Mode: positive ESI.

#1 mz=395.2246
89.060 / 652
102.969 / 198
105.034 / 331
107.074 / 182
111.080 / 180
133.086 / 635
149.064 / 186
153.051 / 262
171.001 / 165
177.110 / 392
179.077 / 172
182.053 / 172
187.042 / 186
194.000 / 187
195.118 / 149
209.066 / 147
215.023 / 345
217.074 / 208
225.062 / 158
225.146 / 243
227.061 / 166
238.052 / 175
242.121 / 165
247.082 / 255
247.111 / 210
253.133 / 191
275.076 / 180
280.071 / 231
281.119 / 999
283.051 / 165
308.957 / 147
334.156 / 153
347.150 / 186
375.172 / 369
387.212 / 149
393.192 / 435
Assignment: Small ions: 133.086 C6H13O3+, 89.060 C4H9O2+. Often a marker: 133.086 (polyethylene glycol unit), 89.060 (polyethylene glycol unit); isomers are possible. tR 229 s.

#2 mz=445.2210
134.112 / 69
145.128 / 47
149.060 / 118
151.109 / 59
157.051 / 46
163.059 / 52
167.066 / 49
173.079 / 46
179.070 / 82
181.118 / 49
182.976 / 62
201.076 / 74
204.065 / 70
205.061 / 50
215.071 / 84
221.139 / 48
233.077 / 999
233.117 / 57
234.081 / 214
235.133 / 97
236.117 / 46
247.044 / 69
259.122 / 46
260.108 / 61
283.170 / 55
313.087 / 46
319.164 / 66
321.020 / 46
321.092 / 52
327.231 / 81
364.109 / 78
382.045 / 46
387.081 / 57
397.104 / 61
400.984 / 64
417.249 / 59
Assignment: Tentative composition C25H33O7+. This ion alone may not settle the call. Much of the strong signal is not assigned to this ion. tR 273 s.

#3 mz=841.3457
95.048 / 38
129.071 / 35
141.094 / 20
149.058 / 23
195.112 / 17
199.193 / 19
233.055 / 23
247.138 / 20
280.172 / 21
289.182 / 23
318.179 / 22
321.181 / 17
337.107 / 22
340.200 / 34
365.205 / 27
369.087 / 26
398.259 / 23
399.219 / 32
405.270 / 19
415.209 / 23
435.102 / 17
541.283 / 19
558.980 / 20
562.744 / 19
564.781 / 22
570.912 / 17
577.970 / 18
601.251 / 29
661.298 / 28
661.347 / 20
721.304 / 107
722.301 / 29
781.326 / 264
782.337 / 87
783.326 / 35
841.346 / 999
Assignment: Tentative composition C38H58NaO19+. This scan alone may not settle the call. Estimated probability 0.75. tR 363 s.
Peaks:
841.346 C38H58NaO19+ precursor
782.337 C38H54O17+•
399.219 C17H35O10+
340.200 C20H29NaO3+•
337.107 C20H17O5+
321.181 C20H26NaO2+
149.058 C7H10NaO2+

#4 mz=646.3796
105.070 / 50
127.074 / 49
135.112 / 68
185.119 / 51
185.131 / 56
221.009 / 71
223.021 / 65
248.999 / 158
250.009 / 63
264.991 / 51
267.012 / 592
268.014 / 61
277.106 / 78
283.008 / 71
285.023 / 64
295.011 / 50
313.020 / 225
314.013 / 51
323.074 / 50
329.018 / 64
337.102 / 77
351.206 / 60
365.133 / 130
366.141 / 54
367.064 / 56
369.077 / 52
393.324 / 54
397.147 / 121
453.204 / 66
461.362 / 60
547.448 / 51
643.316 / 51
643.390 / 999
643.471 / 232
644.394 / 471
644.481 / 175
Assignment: Small ions: 135.112 C5H15N2O2+, 105.070 C8H9+. tR 546 s.

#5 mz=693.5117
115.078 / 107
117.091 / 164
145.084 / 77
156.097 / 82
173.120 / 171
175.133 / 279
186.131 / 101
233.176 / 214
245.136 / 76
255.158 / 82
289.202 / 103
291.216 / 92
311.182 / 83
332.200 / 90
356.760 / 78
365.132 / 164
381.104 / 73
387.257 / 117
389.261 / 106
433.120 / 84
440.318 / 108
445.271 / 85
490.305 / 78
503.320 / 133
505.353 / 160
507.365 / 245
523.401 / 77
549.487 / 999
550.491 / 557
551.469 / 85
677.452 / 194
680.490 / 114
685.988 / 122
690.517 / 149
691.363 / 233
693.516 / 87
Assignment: Small ions: 117.091 C6H13O2+. tR 553 s.

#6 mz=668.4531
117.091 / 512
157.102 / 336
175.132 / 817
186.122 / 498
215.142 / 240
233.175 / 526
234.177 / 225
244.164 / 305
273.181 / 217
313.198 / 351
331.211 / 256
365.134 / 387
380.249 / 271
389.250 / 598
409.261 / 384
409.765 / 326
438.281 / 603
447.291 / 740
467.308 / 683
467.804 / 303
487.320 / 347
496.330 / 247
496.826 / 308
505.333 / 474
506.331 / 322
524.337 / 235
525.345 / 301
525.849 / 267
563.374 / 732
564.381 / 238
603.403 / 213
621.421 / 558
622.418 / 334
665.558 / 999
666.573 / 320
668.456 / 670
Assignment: Small ions: 157.102 C12H13+, 117.091 C6H13O2+. tR 740 s.

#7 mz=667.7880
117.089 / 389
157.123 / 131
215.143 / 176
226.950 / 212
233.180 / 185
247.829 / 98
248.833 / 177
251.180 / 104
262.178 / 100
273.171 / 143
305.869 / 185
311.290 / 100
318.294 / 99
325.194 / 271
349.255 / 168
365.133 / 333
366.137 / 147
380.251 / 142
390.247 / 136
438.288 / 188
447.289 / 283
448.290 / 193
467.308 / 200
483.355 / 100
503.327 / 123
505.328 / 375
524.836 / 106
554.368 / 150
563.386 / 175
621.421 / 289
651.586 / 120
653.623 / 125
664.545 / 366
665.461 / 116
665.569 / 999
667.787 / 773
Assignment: Small ions: 157.123 C9H17O2+. tR 766 s.

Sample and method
Organism: Homo sapiens
Mass spectrometer: maXis
Study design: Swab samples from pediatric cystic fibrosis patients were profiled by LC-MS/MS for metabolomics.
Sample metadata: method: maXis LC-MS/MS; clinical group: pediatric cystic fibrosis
Project: Pediatric CF samples
